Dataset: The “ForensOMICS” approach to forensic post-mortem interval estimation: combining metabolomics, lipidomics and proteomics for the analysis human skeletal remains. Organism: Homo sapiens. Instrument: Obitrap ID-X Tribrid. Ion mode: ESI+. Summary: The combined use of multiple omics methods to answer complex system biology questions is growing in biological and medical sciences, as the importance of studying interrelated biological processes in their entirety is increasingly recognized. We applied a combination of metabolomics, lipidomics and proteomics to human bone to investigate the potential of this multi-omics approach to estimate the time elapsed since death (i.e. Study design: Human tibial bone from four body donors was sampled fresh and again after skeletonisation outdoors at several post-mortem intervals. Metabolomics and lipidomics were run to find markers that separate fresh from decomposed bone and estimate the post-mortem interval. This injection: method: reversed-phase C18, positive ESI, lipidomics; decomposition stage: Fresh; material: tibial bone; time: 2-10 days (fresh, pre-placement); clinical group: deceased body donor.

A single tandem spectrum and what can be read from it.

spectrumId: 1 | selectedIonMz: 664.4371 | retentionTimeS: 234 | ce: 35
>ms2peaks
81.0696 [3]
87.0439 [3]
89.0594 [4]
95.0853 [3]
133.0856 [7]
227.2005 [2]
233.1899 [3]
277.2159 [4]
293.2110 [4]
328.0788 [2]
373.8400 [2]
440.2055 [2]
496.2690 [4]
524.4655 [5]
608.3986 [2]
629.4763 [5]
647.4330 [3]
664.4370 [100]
Fragments with one fitting formula: 95.0853 C7H11+, 89.0594 C4H9O2+, 87.0439 C4H7O2+, 81.0696 C6H9+. Commonly read as 89.0594 (polyethylene glycol unit), though other structures fit. No formula scored well. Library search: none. The spectrum may be mixed.
